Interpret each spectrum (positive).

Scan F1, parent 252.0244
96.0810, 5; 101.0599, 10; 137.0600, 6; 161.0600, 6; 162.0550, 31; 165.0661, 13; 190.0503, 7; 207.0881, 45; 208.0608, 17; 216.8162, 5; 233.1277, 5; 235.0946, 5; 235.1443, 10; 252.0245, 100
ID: No formula scored well. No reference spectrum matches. Observed at 2.1 min.

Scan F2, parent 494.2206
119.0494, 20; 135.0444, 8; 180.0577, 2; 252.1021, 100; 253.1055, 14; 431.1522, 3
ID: Ranked ion formulas (unconfirmed): C25H36NO7S+ (score 0.43, explains 95%). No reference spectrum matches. Observed at 4.7 min.

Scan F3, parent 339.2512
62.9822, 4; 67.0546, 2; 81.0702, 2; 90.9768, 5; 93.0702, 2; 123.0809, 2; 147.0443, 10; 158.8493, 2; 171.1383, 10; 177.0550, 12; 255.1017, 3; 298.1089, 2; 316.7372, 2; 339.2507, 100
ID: Tentative composition C18H36NaO4+. This scan alone may not settle the call. Observed at 4.5 min.

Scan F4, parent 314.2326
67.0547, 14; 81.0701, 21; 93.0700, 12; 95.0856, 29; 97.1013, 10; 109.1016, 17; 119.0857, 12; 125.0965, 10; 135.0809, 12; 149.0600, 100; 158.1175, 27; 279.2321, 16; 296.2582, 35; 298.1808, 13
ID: Peaks explained: 158.1175 C8H16NO2+, 149.0600 C9H9O2+, 109.1016 C8H13+, 95.0856 C7H11+, 81.0701 C6H9+, 67.0547 C5H7+. Tentative composition C17H32NO4+. Confidence 0.81. Observed at 4.1 min.

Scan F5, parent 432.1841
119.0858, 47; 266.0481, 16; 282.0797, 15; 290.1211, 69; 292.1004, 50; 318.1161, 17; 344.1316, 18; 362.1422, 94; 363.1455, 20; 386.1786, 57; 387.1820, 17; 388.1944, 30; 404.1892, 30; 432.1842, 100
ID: Precursor loses CO to 404.1892, CO2 to 388.1944, CH2O2 to 386.1786. Ranked ion formulas (unconfirmed): C23H30NO5S+ (score 0.65, explains 85%). If right, neutral C23H29NO5S, [M+H]+. Under C23H30NO5S+: assigned ions: 386.1786 C22H28NO3S+, 362.1422 C19H24NO4S+, 290.1211 C16H20NO2S+. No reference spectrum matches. Observed at 5.0 min.

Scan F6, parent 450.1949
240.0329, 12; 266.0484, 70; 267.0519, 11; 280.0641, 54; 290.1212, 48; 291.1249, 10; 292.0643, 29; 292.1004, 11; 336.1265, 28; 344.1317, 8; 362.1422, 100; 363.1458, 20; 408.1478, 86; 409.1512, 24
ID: Precursor loses C3H6 to 408.1478. Fragments: 408.1478 C20H26NO6S+, 362.1422 C19H24NO4S+. Tentative composition C23H32NO6S+. Confidence 0.75. Observed at 4.6 min.

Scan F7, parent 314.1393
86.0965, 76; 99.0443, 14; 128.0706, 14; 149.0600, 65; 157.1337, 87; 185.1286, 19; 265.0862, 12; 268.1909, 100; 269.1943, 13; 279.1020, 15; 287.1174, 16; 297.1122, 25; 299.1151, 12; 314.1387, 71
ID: Precursor loses NH3 to 297.1122, H2O + NH3 to 279.1020. Fragments: 297.1122 C18H17O4+, 149.0600 C9H9O2+, 86.0965 C5H12N+. Tentative composition C18H20NO4+. Confidence 0.68. Observed at 2.6 min.

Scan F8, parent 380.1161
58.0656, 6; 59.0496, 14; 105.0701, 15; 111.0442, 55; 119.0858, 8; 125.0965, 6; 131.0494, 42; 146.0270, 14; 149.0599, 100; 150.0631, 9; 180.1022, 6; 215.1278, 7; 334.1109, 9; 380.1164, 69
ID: Fragment formulas: 149.0599 C9H9O2+, 111.0442 C6H7O2+. Tentative composition C18H22NO6S+. Confidence 0.76. Observed at 3.5 min.

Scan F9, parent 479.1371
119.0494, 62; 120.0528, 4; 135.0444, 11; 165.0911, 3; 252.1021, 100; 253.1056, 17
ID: Peaks explained: 252.1021 C16H14NO2+, 135.0444 C8H7O2+, 119.0494 C8H7O+. [M+H]+ of C26H23ClN2O5; best candidate, uncertain: Cc1ccccc1C(=O)Nc1ccc(C(=O)Nc2ccc(Cl)cc2C(=O)CCC(=O)O)c(C)c1. Confidence 0.63. Observed at 5.0 min.
Chance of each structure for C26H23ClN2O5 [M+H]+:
- Cc1ccccc1C(=O)Nc1ccc(C(=O)Nc2ccc(Cl)cc2C(=O)CCC(=O)O)c(C)c1: 0.63
- other: 0.37

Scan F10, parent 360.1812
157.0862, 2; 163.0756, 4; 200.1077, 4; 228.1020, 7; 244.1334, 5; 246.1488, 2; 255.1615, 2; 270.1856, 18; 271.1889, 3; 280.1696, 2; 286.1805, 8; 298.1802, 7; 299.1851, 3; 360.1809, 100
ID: Precursor loses C2H2O3 to 286.1805. Assigned ions: 298.1802 C19H24NO2+, 286.1805 C18H24NO2+, 270.1856 C18H24NO+. Likely formula C20H25NO5 ([M+H]+, ion C20H26NO5+). Confidence 0.76. Observed at 3.8 min.

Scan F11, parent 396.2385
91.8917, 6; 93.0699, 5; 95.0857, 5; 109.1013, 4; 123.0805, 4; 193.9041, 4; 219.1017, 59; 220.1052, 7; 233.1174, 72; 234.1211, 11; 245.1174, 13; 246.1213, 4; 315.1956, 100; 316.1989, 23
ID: Fragment formulas: 315.1956 C20H27O3+, 233.1174 C14H17O3+, 219.1017 C13H15O3+, 93.0699 C7H9+. Likely formula C21H30O6 ([M+NH4]+, ion C21H34NO6+). Confidence 0.77. Observed at 4.2 min.

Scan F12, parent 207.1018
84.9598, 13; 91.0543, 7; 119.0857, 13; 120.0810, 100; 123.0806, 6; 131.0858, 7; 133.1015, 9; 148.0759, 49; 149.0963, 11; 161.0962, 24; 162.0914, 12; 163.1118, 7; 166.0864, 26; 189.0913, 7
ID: Precursor loses CH2O2 to 161.0962. Small ions: 163.1118 C11H15O+, 149.0963 C10H13O+, 133.1015 C10H13+, 131.0858 C10H11+, 119.0857 C9H11+. No formula scored well. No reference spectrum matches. Observed at 2.7 min.

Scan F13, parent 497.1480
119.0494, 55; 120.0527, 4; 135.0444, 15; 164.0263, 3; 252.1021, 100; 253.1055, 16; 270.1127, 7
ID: Tentative composition C26H26ClN2O6+. Confidence 0.74. Observed at 4.2 min.

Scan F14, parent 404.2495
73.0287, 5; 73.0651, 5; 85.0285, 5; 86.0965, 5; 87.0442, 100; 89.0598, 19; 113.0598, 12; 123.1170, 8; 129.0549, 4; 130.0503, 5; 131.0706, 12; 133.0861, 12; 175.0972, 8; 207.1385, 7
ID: Small ions: 133.0861 C6H13O3+, 131.0706 C6H11O3+, 113.0598 C6H9O2+, 89.0598 C4H9O2+, 87.0442 C4H7O2+. Possible markers: 89.0598 (polyethylene glycol unit). No formula scored well. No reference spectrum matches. Observed at 2.3 min.

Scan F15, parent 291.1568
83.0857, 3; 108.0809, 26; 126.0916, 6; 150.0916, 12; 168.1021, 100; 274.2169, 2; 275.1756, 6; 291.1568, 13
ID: Small ions: 126.0916 C7H12NO+, 108.0809 C7H10N+. No formula scored well. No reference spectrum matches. Observed at 3.5 min.

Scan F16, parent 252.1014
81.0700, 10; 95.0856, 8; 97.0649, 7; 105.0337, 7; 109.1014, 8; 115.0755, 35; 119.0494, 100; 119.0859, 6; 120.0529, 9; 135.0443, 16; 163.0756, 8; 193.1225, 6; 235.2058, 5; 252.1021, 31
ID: Tentative composition C16H14NO2+. May be an in-source fragment. Confidence 0.66. Observed at 4.1 min.

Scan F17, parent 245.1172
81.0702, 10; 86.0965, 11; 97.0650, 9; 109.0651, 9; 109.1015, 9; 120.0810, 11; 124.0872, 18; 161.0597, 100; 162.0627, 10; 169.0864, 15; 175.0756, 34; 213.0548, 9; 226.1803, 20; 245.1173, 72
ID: Small ions: 169.0864 C9H13O3+, 124.0872 C6H10N3+, 120.0810 C8H10N+, 86.0965 C5H12N+, 81.0702 C6H9+. No formula scored well. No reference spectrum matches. Observed at 3.9 min.

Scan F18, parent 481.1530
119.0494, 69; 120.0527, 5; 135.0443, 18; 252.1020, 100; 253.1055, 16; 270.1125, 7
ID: Peaks explained: 252.1020 C16H14NO2+, 135.0443 C8H7O2+, 119.0494 C8H7O+. [M+H]+ of C26H25ClN2O5; best candidate, uncertain: Cc1ccccc1C(=O)Nc1ccc(C(=O)Nc2ccc(Cl)cc2C(O)CCC(=O)O)c(C)c1. Likely class: Benzene and substituted derivatives. Confidence 0.61. Observed at 4.4 min.
Chance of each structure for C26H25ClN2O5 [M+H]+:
- Cc1ccccc1C(=O)Nc1ccc(C(=O)Nc2ccc(Cl)cc2C(O)CCC(=O)O)c(C)c1: 0.61
- other: 0.39

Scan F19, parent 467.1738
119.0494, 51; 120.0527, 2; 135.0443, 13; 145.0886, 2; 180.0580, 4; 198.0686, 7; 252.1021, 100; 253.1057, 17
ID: [M+H]+ of C26H27ClN2O4; a weak lead is Cc1ccccc1C(=O)Nc1ccc(C(=O)Nc2ccc(Cl)cc2C(O)CCCO)c(C)c1 or something close to it. Confidence 0.50. Observed at 4.4 min.
Chance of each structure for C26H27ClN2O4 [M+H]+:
- Cc1ccccc1C(=O)Nc1ccc(C(=O)Nc2ccc(Cl)cc2C(O)CCCO)c(C)c1: 0.27
- Cc1ccccc1C(=O)Nc1ccc(C(=O)Nc2ccc(Cl)cc2C(O)CC(C)O)c(C)c1 (in silico): 0.12
- other: 0.61

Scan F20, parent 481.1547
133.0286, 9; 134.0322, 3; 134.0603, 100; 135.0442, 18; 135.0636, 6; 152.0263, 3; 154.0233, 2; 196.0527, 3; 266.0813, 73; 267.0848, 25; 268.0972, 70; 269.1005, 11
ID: Ranked ion formulas (unconfirmed): C24H25N4O5S+ (score 0.08, explains 90%). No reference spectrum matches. Observed at 3.6 min.

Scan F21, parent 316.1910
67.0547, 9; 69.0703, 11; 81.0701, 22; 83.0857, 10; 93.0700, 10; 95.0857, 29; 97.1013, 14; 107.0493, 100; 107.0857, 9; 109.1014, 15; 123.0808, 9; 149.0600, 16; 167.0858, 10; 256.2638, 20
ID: Fragments: 107.0493 C7H7O+, 95.0857 C7H11+. [M+NH4]+ of C19H22O3; best candidate, uncertain: 1,7-bis(4-hydroxyphenyl)heptan-3-one, O=C(CCCCc1ccc(O)cc1)CCc1ccc(O)cc1. Confidence 0.52. Observed at 4.4 min.
Chance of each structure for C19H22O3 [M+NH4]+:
- 1,7-bis(4-hydroxyphenyl)heptan-3-one, O=C(CCCCc1ccc(O)cc1)CCc1ccc(O)cc1: 0.52
- other: 0.48

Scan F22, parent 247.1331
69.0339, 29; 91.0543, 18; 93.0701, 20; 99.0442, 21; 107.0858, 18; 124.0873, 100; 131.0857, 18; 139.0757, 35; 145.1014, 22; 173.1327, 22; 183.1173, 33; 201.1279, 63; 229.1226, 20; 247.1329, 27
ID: Precursor loses H2O to 229.1226, CH2O2 to 201.1279, CH2O2 + H2O to 183.1173, C2H2O3 to 173.1327. Fragment formulas: 201.1279 C14H17O+, 183.1173 C14H15+, 139.0757 C8H11O2+. The ion is C15H19O3+. Confidence 1.00. Observed at 3.6 min.

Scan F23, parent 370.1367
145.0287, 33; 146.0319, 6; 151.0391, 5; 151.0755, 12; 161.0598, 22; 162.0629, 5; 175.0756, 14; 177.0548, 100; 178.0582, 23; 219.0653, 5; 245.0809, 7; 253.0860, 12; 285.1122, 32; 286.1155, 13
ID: Tentative composition C21H21O6+. What was isolated is the M+1 isotope of that ion. Confidence 0.89. Observed at 4.7 min.

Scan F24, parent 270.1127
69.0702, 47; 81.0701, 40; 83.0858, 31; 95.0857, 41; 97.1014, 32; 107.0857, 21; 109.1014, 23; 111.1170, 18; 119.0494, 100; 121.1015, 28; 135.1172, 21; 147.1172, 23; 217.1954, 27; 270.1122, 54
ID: Main product ions: 119.0494 C8H7O+, 95.0857 C7H11+, 81.0701 C6H9+, 69.0702 C5H9+. Tentative composition C16H16NO3+. Confidence 0.83. Observed at 4.1 min.

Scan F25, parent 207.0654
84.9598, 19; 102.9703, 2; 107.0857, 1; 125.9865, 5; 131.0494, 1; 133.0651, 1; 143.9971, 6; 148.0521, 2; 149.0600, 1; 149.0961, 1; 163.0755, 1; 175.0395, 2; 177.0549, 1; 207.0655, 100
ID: Probably not a sample metabolite as such: calcium adduct ion, CaC5H15N2O4+. Confidence 0.87. Observed at 3.4 min.

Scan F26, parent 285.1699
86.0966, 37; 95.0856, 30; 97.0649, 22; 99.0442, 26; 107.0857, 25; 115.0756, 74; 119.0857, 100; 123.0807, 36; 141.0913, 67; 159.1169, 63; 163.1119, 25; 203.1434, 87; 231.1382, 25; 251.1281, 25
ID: Precursor loses 3 H2O to 231.1382. Small ions: 141.0913 C8H13O2+, 123.0807 C8H11O+, 119.0857 C9H11+, 115.0756 C6H11O2+, 86.0966 C5H12N+. Possible markers: 86.0966 (leucine or isoleucine immonium). No formula scored well. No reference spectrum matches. Observed at 2.8 min.

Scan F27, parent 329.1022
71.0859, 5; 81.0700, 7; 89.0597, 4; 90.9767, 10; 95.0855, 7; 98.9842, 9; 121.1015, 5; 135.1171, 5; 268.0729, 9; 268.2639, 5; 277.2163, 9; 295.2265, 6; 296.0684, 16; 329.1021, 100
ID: Assigned ions: 95.0855 C7H11+, 81.0700 C6H9+. Tentative composition C18H17O6+. Observed at 4.9 min.

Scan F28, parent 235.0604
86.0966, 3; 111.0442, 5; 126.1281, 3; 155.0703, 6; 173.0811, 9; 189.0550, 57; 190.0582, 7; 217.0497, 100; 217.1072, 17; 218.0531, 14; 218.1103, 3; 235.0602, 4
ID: Precursor loses H2O to 217.0497, CH2O2 to 189.0550. Fragments: 217.0497 C12H9O4+, 189.0550 C11H9O3+, 111.0442 C6H7O2+. Likely formula C12H10O5 ([M+H]+, ion C12H11O5+). Confidence 0.90. Observed at 2.7 min.
Chance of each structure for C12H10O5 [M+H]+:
- Cc1cc(=O)c2c(CC(=O)O)cc(O)cc2o1: 0.12
- Anhydrobrazilic Acid, COc1ccc2c(=O)c(CC(=O)O)coc2c1: 0.08
- 6-acetyl-5,7-dihydroxy-2-methylchromen-4-one, CC(=O)c1c(O)cc2oc(C)cc(=O)c2c1O: 0.04
- other: 0.76

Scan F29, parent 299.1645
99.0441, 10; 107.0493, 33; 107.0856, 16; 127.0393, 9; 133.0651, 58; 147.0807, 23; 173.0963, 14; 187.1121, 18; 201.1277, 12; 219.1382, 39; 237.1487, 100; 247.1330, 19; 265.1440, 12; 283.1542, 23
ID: Fragments: 219.1382 C14H19O2+, 147.0807 C10H11O+, 133.0651 C9H9O+, 107.0493 C7H7O+. The ion is C19H23O3+. Confidence 0.99. Observed at 3.6 min.

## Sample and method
Sample origin: Homo sapiens
MS platform: Q Exactive
Study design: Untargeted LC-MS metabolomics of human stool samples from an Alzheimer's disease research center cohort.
Run details: material: stool
Data set: U19 Stanford ADRC Samples
Repository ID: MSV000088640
